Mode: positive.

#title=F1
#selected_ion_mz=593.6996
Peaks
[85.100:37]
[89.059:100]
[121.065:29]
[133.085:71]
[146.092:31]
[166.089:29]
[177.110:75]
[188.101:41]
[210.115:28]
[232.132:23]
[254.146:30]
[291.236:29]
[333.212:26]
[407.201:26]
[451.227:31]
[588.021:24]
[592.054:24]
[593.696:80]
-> Small ions: 146.092 C5H12N3O2+, 121.065 C8H9O+, 89.059 C4H9O2+, 85.100 C6H13+. Possible markers: 89.059 (polyethylene glycol unit). No confident formula. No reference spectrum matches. It comes off at 368 s.

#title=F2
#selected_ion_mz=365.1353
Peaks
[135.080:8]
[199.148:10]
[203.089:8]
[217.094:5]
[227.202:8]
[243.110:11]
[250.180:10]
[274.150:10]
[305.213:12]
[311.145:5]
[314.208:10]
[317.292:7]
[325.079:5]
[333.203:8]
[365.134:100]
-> Ion formula probably C20H22NaO5+. A better scan would help confirm this. It comes off at 362 s.

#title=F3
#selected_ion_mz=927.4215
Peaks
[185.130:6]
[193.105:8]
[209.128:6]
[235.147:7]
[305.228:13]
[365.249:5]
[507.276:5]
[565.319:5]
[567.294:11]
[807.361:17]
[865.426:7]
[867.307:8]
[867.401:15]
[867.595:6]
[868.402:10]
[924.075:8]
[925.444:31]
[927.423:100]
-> Neutral losses: C2H4O2 to 867.401. Ion formula probably C43H68NaO20+. A better scan would help confirm this. Estimated probability 0.76. It comes off at 364 s.

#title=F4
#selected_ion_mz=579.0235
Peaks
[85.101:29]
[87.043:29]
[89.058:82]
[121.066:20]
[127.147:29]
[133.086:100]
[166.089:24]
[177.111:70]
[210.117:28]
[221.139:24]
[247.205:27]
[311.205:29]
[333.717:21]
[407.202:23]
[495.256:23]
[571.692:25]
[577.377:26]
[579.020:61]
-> Small ions: 133.086 C6H13O3+, 127.147 C9H19+, 87.043 C4H7O2+, 85.101 C6H13+. Possible markers: 133.086 (polyethylene glycol unit). No confident formula. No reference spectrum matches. It comes off at 368 s.

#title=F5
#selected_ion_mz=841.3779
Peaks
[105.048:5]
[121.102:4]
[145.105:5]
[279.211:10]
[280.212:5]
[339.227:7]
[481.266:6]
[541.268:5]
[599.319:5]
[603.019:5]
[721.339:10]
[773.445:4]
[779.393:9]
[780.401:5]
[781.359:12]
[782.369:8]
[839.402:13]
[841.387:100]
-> Neutral losses: C2H4O2 to 781.359. Ion formula probably C39H62NaO18+. This ion alone may not settle the call. It comes off at 360 s.

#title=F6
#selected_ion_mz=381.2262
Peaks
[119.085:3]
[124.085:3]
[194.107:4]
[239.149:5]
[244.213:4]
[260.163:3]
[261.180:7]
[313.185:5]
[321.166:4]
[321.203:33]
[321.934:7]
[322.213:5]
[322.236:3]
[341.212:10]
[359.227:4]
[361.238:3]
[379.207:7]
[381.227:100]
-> Neutral losses: C2H4O2 to 321.203. Small ions: 119.085 C9H11+. No confident formula. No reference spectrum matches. It comes off at 363 s.

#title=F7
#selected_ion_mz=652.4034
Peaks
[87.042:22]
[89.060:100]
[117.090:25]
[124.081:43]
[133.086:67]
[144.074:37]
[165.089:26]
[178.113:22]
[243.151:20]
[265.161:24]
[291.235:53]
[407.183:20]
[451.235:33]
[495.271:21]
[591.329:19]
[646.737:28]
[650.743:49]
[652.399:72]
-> Small ions: 133.086 C6H13O3+, 89.060 C4H9O2+. Possible markers: 133.086 (polyethylene glycol unit), 89.060 (polyethylene glycol unit). No confident formula. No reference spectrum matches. It comes off at 366 s.

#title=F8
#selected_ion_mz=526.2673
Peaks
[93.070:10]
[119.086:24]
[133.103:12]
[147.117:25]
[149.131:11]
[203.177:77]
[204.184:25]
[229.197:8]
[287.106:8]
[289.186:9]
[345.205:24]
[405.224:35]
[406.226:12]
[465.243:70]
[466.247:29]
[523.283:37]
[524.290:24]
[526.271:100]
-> Small ions: 147.117 C11H15+, 119.086 C9H11+, 93.070 C7H9+. No confident formula. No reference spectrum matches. It comes off at 362 s.

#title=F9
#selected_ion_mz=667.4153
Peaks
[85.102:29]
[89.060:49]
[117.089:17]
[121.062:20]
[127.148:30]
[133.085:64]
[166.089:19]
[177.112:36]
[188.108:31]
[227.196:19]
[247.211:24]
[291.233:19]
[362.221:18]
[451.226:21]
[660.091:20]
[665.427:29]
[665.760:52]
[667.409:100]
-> Small ions: 127.148 C9H19+, 89.060 C4H9O2+. Possible markers: 89.060 (polyethylene glycol unit). No confident formula. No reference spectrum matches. It comes off at 366 s.

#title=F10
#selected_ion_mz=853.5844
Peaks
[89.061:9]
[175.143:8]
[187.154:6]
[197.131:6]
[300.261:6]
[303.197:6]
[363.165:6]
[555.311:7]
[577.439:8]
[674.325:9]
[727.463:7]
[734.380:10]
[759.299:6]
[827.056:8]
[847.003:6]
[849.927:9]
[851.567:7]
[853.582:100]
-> Ion formula probably C42H86NaO15+. This ion alone may not settle the call. It comes off at 361 s.

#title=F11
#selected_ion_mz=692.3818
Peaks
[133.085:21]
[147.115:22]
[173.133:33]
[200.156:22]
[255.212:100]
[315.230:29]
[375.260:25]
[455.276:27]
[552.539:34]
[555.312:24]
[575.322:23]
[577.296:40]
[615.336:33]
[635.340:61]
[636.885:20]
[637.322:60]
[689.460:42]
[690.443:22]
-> Ion formula probably C33H58NO14+. A better scan would help confirm this. It comes off at 361 s.

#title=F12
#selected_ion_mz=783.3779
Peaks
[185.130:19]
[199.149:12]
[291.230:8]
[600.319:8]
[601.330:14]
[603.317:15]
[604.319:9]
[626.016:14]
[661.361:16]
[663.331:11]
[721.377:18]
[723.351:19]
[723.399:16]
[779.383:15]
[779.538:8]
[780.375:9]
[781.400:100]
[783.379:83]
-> Neutral losses: C6H12O6 to 603.317. No confident formula. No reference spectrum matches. It comes off at 362 s.

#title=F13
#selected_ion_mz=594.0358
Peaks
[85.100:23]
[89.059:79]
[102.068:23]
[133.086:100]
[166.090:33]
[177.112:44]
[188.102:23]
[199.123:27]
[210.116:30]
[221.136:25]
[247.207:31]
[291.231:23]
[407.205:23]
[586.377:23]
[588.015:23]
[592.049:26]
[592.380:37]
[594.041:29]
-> Small ions: 89.059 C4H9O2+, 85.100 C6H13+. Possible markers: 89.059 (polyethylene glycol unit). No confident formula. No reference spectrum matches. It comes off at 369 s.

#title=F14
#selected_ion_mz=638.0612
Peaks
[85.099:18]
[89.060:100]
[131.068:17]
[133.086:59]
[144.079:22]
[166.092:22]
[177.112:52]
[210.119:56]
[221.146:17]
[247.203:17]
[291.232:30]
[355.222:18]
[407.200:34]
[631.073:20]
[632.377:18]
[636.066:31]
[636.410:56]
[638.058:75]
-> Small ions: 133.086 C6H13O3+, 89.060 C4H9O2+. Possible markers: 133.086 (polyethylene glycol unit), 89.060 (polyethylene glycol unit). No confident formula. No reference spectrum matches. It comes off at 367 s.

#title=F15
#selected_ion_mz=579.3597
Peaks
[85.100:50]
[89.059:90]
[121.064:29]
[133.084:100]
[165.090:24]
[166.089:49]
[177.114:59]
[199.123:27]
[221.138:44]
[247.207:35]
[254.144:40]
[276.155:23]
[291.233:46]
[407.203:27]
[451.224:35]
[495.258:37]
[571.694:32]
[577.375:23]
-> Small ions: 89.059 C4H9O2+, 85.100 C6H13+. Possible markers: 89.059 (polyethylene glycol unit). No confident formula. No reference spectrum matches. It comes off at 369 s.

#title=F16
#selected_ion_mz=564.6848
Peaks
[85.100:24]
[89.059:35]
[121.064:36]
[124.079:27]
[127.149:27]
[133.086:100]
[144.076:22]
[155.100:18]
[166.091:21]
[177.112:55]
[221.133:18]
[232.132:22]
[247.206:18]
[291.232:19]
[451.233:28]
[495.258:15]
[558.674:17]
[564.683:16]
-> Small ions: 144.076 C5H10N3O2+, 133.086 C6H13O3+, 127.149 C9H19+, 89.059 C4H9O2+, 85.100 C6H13+. Possible markers: 133.086 (polyethylene glycol unit), 89.059 (polyethylene glycol unit). No confident formula. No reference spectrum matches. It comes off at 369 s.

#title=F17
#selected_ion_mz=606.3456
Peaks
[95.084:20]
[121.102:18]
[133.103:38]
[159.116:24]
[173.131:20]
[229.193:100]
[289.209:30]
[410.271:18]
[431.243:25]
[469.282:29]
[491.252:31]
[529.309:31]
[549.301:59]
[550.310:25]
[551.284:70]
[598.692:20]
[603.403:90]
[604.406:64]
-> Ion formula probably C29H52NO12+. A better scan would help confirm this. It comes off at 355 s.

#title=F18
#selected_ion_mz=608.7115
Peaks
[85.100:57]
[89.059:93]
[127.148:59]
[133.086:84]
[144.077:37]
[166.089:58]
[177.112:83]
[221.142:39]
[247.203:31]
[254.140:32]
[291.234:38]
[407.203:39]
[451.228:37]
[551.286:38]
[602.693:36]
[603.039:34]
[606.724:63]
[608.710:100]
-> Small ions: 127.148 C9H19+, 89.059 C4H9O2+. Possible markers: 89.059 (polyethylene glycol unit). No confident formula. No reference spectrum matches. It comes off at 367 s.

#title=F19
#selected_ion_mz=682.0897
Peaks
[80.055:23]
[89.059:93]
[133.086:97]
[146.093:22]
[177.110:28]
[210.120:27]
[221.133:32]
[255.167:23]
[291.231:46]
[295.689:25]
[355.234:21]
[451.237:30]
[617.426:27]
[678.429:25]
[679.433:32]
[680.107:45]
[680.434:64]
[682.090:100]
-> Small ions: 133.086 C6H13O3+, 89.059 C4H9O2+. Possible markers: 133.086 (polyethylene glycol unit), 89.059 (polyethylene glycol unit). No confident formula. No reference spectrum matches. It comes off at 366 s.

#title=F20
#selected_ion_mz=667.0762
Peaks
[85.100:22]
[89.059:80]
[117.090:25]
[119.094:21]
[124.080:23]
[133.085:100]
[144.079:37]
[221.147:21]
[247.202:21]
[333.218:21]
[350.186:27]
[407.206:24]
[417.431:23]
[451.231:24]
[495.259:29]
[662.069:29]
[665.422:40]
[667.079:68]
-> Small ions: 89.059 C4H9O2+, 85.100 C6H13+. Possible markers: 89.059 (polyethylene glycol unit). No confident formula. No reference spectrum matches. It comes off at 365 s.

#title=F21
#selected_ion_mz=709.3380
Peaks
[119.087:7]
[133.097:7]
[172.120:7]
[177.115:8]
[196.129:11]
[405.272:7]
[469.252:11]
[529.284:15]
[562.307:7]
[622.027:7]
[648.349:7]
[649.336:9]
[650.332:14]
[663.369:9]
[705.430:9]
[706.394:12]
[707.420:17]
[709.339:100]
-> Ion formula probably C34H54NaO14+. A better scan would help confirm this. It comes off at 360 s.

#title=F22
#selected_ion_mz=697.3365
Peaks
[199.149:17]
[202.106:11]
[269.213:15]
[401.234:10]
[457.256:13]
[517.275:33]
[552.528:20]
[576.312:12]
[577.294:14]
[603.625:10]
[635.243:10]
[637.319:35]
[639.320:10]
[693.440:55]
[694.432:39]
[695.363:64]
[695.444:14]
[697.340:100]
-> Neutral losses: C6H12O6 to 517.275. Ion formula probably C33H54NaO14+. A better scan would help confirm this. It comes off at 354 s.

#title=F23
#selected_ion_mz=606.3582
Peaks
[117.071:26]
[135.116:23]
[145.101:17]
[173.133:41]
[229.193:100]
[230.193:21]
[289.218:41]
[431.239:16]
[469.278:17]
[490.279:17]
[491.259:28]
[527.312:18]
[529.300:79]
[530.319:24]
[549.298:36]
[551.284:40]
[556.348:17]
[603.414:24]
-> Small ions: 173.133 C13H17+, 145.101 C11H13+, 135.116 C10H15+. No confident formula. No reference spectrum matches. It comes off at 359 s.

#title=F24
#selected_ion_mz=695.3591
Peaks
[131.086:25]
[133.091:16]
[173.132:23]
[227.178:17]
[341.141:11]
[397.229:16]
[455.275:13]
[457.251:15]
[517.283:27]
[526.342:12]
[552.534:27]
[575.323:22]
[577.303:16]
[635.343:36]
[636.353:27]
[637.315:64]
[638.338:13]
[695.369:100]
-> Small ions: 173.132 C13H17+, 131.086 C10H11+. No confident formula. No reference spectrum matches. It comes off at 358 s.

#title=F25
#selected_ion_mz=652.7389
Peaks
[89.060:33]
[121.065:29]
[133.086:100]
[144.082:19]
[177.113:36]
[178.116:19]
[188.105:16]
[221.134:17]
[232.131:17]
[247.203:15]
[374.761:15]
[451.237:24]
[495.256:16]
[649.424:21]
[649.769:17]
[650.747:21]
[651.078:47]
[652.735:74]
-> Small ions: 133.086 C6H13O3+, 121.065 C8H9O+, 89.060 C4H9O2+. Possible markers: 133.086 (polyethylene glycol unit), 89.060 (polyethylene glycol unit). No confident formula. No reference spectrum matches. It comes off at 367 s.

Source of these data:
Sample origin: Homo sapiens
Mass spectrometer: maXis impact HD
Material: stool (fecal swab)
Method: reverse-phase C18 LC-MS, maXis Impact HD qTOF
Extract: 90% ethanol-water
Data set: American Gut Phase 1 - Metabolomics
